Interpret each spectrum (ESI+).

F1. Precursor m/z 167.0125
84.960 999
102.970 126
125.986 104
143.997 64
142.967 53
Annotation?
Reads as inorganic or metal-containing ion. Eluted at 409 s.

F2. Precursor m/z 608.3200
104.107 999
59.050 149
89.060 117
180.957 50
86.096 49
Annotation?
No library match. No formula scored well. By mass alone: 104.107 C5H14NO+, 89.060 C4H9O2+, 59.050 C3H7O+. Eluted at 415 s.

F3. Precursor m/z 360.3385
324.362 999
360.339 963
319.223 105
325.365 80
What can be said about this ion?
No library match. Formula candidates: C22H47ClN+ (score 0.16, explains 53%). Precursor loses HCl to 324.362. Eluted at 426 s.

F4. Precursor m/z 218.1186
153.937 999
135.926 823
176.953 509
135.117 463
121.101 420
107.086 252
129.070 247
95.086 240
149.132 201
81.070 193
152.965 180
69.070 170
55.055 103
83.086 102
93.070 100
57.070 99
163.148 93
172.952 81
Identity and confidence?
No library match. No formula scored well. By mass alone: 135.117 C10H15+, 129.070 C10H9+, 121.101 C9H13+, 107.086 C8H11+, 95.086 C7H11+, 93.070 C7H9+, 83.086 C6H11+, 81.070 C6H9+, 69.070 C5H9+, 57.070 C4H9+, 55.055 C4H7+. Eluted at 426 s.

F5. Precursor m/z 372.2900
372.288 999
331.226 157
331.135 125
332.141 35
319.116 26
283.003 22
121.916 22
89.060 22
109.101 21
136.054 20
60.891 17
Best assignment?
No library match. No formula scored well. By mass alone: 109.101 C8H13+, 89.060 C4H9O2+. Eluted at 430 s.

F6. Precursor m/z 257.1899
257.190 999 C18H25O+ precursor
140.068 520
173.132 374 C13H17+ (loss of C5H8O)
81.070 319 C6H9+
95.085 142 C7H11+
88.076 120
57.070 106 C4H9+
83.086 93 C6H11+
189.126 89
131.085 87 C10H11+
213.163 76 C16H21+ (loss of C2H4O)
69.070 75 C5H9+
98.925 74
175.110 70
67.055 58 C5H7+
Which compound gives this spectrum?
Composition C18H25O+; not identified further. Eluted at 441 s.

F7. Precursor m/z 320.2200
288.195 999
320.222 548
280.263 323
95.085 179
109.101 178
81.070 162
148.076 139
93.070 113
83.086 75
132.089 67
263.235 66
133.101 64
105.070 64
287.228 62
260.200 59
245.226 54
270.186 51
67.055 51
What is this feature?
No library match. No formula scored well. Precursor loses CH4O to 288.195. By mass alone: 133.101 C10H13+, 109.101 C8H13+, 105.070 C8H9+, 95.085 C7H11+, 93.070 C7H9+, 83.086 C6H11+, 81.070 C6H9+, 67.055 C5H7+. Eluted at 446 s.

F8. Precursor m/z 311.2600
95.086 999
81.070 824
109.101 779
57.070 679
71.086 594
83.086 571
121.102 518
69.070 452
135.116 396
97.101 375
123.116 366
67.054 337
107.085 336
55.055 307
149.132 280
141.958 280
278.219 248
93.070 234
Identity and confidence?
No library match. No formula scored well. By mass alone: 121.102 C9H13+, 109.101 C8H13+, 107.085 C8H11+, 97.101 C7H13+, 95.086 C7H11+, 93.070 C7H9+, 83.086 C6H11+, 81.070 C6H9+, 71.086 C5H11+, 69.070 C5H9+, 67.054 C5H7+, 57.070 C4H9+, 55.055 C4H7+. Eluted at 450 s.

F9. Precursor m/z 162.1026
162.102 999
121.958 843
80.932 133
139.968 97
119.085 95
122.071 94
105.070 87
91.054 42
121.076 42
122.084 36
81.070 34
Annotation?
Tentative composition C9H12N3+. The call may need more than this one scan. Eluted at 460 s.

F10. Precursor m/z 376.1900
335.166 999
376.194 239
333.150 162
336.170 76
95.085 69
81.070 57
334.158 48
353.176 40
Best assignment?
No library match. No formula scored well. By mass alone: 95.085 C7H11+, 81.070 C6H9+. Eluted at 481 s.

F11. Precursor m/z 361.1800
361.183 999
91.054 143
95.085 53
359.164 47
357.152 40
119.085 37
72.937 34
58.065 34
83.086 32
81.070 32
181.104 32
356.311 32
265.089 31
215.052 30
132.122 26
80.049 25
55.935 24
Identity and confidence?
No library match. No formula scored well. By mass alone: 119.085 C9H11+, 95.085 C7H11+, 91.054 C7H7+, 83.086 C6H11+, 81.070 C6H9+, 80.049 C5H6N+, 58.065 C3H8N+. Eluted at 489 s.

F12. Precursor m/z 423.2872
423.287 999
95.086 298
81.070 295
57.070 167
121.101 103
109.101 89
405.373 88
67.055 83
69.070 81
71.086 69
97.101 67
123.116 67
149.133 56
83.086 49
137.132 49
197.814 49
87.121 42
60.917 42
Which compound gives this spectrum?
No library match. Formula candidates: C21H44O6P+ (score 0.47, explains 82%). By mass alone: 149.133 C11H17+, 137.132 C10H17+, 123.116 C9H15+, 121.101 C9H13+, 109.101 C8H13+, 97.101 C7H13+, 95.086 C7H11+, 83.086 C6H11+, 81.070 C6H9+, 71.086 C5H11+, 69.070 C5H9+, 67.055 C5H7+, 57.070 C4H9+. Eluted at 507 s.

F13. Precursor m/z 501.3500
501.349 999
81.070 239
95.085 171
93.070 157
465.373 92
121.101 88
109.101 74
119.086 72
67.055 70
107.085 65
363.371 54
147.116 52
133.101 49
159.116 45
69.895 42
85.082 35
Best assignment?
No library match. Formula candidates: C24H50N2NaO7+ (score 0.08, explains 78%); C38H45+ (score 0.08, explains 73%). Precursor loses HCl to 465.373. By mass alone: 159.116 C12H15+, 133.101 C10H13+, 121.101 C9H13+, 119.086 C9H11+, 109.101 C8H13+, 107.085 C8H11+, 95.085 C7H11+, 93.070 C7H9+, 81.070 C6H9+, 67.055 C5H7+. Eluted at 519 s.

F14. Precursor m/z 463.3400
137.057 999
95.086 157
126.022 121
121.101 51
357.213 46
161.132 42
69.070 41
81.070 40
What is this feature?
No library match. No formula scored well. By mass alone: 121.101 C9H13+, 95.086 C7H11+. Eluted at 529 s.

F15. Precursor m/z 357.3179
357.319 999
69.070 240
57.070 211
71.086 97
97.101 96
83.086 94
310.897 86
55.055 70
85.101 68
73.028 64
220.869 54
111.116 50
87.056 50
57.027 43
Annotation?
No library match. Formula candidates: C22H45OS+ (score 0.12, explains 63%). By mass alone: 97.101 C7H13+, 85.101 C6H13+, 83.086 C6H11+, 73.028 C3H5O2+, 71.086 C5H11+, 69.070 C5H9+, 57.070 C4H9+, 55.055 C4H7+. Eluted at 540 s.

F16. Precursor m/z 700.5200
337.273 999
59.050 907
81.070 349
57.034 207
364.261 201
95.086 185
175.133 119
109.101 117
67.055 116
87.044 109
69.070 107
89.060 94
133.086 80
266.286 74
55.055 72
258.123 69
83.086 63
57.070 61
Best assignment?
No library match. Formula candidates: C35H74NO12+ (score 0.30, explains 90%). By mass alone: 133.086 C6H13O3+, 109.101 C8H13+, 95.086 C7H11+, 89.060 C4H9O2+, 87.044 C4H7O2+, 83.086 C6H11+, 81.070 C6H9+, 69.070 C5H9+, 67.055 C5H7+, 59.050 C3H7O+, 57.070 C4H9+, 57.034 C3H5O+, 55.055 C4H7+. Eluted at 541 s.

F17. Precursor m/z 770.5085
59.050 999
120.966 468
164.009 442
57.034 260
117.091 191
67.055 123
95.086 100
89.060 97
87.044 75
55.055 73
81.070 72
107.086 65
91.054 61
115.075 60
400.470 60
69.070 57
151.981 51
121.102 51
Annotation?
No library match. No formula scored well. By mass alone: 121.102 C9H13+, 117.091 C6H13O2+, 115.075 C6H11O2+, 107.086 C8H11+, 95.086 C7H11+, 91.054 C7H7+, 89.060 C4H9O2+, 87.044 C4H7O2+, 81.070 C6H9+, 69.070 C5H9+, 67.055 C5H7+, 59.050 C3H7O+, 57.034 C3H5O+, 55.055 C4H7+. Eluted at 559 s.

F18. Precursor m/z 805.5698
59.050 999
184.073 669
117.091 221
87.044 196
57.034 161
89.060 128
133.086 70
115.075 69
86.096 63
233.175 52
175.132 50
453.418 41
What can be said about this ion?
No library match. No formula scored well. By mass alone: 133.086 C6H13O3+, 117.091 C6H13O2+, 115.075 C6H11O2+, 89.060 C4H9O2+, 87.044 C4H7O2+, 86.096 C5H12N+, 59.050 C3H7O+, 57.034 C3H5O+. Eluted at 562 s.

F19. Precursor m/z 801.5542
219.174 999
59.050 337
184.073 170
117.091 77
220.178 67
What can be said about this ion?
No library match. No formula scored well. By mass alone: 117.091 C6H13O2+, 59.050 C3H7O+. Eluted at 565 s.

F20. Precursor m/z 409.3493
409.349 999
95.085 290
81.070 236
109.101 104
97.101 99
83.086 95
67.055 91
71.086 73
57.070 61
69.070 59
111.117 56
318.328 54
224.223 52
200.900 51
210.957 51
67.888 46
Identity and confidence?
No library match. Formula candidates: C26H49OS+ (score 0.22, explains 80%). By mass alone: 111.117 C8H15+, 109.101 C8H13+, 97.101 C7H13+, 95.085 C7H11+, 83.086 C6H11+, 81.070 C6H9+, 71.086 C5H11+, 69.070 C5H9+, 67.055 C5H7+, 57.070 C4H9+. Eluted at 573 s.

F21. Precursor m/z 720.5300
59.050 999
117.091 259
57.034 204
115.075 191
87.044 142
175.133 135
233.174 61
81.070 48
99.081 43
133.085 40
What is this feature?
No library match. Formula candidates: C44H70N3O5+ (score 0.16, explains 76%). By mass alone: 117.091 C6H13O2+, 115.075 C6H11O2+, 87.044 C4H7O2+, 59.050 C3H7O+, 57.034 C3H5O+. Eluted at 576 s.

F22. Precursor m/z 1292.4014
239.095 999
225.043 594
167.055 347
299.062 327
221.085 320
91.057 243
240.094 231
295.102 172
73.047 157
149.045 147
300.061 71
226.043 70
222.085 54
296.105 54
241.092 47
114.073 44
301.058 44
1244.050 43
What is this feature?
Reads as siloxane background ion. Eluted at 579 s.

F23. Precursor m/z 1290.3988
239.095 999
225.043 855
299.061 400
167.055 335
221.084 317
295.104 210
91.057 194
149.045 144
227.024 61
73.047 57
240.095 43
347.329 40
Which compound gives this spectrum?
Reads as siloxane background ion. Eluted at 585 s.

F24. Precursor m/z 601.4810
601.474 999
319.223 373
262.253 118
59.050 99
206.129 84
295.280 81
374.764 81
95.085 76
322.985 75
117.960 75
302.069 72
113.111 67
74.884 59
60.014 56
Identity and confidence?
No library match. No formula scored well. By mass alone: 95.085 C7H11+, 59.050 C3H7O+. Eluted at 586 s.

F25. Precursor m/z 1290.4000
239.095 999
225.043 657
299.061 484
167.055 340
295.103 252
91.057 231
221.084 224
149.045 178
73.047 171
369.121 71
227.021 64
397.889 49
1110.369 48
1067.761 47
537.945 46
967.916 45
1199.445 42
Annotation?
Reads as siloxane background ion. Eluted at 617 s.

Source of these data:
Organism or sample type: Mus musculus
Instrument: Q Exactive
Strain: C57BL/6N
Extract: methanol-water (4:1)
Method: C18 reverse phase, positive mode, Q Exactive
Material: serum
Treatment: sleep deprivation
Study: ONR Primary - plasma
Tags: sleep, GNPS, plasma, metabolomics
